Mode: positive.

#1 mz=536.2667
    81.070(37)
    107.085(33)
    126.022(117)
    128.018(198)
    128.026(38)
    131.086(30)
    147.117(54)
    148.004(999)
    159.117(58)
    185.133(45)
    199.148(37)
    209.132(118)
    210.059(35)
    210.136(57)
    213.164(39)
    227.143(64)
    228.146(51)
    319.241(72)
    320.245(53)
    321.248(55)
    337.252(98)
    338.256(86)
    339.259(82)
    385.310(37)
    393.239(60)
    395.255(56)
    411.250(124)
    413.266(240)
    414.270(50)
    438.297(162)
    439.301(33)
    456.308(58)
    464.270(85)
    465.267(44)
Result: Composition C26H43NNaO7S+; not identified further. A better scan would help confirm this. Estimated probability 0.93. tR 3.6 min.
Fragment ions: 126.022 C2H8NO3S+ | 147.117 C11H15+ | 159.117 C12H15+ | 185.133 C14H17+ | 227.143 C16H19O+ | 337.252 C24H33O+ | 395.255 C24H36NaO3+ | 411.250 C24H36NaO4+ | 413.266 C24H38NaO4+ | 438.297 C26H41NNaO3+ (H2O4S lost) | 456.308 C26H43NNaO4+ (SO3 lost) | 465.267 C26H41O5S+ (H2NNaO2 lost)

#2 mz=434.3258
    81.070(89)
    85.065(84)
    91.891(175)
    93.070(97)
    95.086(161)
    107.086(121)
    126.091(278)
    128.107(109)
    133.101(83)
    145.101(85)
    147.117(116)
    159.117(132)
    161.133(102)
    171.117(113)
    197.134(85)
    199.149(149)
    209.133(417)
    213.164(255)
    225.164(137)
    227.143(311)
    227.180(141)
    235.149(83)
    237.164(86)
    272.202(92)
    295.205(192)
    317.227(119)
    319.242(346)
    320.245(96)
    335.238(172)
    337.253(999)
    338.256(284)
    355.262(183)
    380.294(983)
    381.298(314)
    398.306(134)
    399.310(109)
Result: [M+H-H2O]+ of C26H45NO5; best candidate, uncertain: CC(CCC(=O)OCCN)C1CCC2C3C(O)CC4CC(O)CCC4(C)C3CC(O)C12C. Likely class: Steroids and steroid derivatives. Estimated probability 0.68. tR 3.6 min.
Fragment ions: 81.070 C6H9+ | 85.065 C5H9O+ | 93.070 C7H9+ | 95.086 C7H11+ | 107.086 C8H11+ | 126.091 C7H12NO+ | 128.107 C7H14NO+ | 133.101 C10H13+ | 145.101 C11H13+ | 147.117 C11H15+ | 159.117 C12H15+ | 161.133 C12H17+ | 171.117 C13H15+ | 199.149 C15H19+ | 209.133 C16H17+ | 213.164 C16H21+ | 225.164 C17H21+ | 227.143 C16H19O+ | 227.180 C17H23+ | 235.149 C18H19+ | 237.164 C18H21+ | 272.202 C18H26NO+ | 317.227 C24H29+ | 319.242 C24H31+ | 335.238 C24H31O+ (C2H13NO3 lost) | 337.253 C24H33O+ (C2H11NO3 lost) | 380.294 C26H38NO+ (3 H2O lost) | 398.306 C26H40NO2+ (2 H2O lost)
Ranked candidates for C26H45NO5 [M+H-H2O]+: CC(CCC(=O)OCCN)C1CCC2C3C(O)CC4CC(O)CCC4(C)C3CC(O)C12C 0.68 | something else 0.32

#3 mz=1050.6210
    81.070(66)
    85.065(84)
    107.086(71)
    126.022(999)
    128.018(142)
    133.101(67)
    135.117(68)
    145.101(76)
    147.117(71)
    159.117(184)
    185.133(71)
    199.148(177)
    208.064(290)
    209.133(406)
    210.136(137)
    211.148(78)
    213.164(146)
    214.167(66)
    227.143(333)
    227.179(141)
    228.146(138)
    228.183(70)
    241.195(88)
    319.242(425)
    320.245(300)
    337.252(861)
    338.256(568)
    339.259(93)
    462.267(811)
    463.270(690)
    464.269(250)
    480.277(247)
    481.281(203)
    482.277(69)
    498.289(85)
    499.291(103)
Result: Low-mass fragments fit 159.117 C12H15+, 147.117 C11H15+, 145.101 C11H13+, 135.117 C10H15+, 133.101 C10H13+, 107.086 C8H11+, 85.065 C5H9O+, 81.070 C6H9+. tR 3.6 min.

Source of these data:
Sample origin: Mus sp.
Mass spectrometer: Q Exactive
Preparation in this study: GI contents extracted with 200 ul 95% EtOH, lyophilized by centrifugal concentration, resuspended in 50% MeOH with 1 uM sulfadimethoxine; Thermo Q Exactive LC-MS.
Sample metadata: material: small intestine lumen contents
Title: Mice GI lumen contents
